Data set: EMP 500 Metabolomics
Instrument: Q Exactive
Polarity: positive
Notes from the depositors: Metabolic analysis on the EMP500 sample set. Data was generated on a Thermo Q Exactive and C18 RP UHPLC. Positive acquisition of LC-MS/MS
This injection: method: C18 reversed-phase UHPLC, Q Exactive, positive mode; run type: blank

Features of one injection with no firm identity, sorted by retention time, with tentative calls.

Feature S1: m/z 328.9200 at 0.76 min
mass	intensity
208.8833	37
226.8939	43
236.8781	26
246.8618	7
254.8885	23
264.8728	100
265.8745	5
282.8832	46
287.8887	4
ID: Likely inorganic or metal-containing ion.

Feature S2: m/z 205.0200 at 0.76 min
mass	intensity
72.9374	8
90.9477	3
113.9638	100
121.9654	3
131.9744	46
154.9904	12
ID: Likely inorganic or metal-containing ion.

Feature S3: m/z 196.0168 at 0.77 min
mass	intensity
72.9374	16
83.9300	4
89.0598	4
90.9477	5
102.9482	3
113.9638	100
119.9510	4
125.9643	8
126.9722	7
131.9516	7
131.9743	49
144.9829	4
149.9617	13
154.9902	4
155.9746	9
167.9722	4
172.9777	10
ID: Likely inorganic or metal-containing ion.

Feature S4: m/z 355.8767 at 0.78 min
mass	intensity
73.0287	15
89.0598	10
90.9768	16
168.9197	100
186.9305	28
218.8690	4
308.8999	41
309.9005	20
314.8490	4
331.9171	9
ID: Likely inorganic or metal-containing ion.

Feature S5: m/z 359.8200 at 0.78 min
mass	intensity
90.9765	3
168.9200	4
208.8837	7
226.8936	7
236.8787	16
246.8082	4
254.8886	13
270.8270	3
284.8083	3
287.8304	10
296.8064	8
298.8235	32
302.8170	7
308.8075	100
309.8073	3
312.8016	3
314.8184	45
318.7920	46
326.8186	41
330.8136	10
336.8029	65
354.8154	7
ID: Likely inorganic or metal-containing ion.

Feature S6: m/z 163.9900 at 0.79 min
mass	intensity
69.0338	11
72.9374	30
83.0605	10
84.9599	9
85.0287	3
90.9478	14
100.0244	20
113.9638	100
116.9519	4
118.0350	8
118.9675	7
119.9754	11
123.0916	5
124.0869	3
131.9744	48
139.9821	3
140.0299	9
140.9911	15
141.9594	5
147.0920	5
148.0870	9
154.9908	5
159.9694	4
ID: Likely inorganic or metal-containing ion.

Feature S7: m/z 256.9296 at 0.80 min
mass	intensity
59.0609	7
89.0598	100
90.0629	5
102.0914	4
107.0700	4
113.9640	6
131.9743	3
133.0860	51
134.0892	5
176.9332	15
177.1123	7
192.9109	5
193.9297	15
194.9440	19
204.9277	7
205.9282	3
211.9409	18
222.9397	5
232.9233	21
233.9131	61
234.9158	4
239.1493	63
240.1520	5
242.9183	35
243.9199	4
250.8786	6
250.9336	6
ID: Ion formula probably C4H9Cl3O4P+. Some main peaks are unassigned, so the spectrum may be mixed.

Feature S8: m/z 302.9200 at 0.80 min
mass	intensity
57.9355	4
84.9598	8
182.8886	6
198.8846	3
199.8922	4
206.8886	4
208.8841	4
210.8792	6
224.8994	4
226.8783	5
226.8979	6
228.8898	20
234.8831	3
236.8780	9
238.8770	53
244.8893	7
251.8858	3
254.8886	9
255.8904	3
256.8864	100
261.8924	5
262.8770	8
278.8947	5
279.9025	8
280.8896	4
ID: Likely inorganic or metal-containing ion.
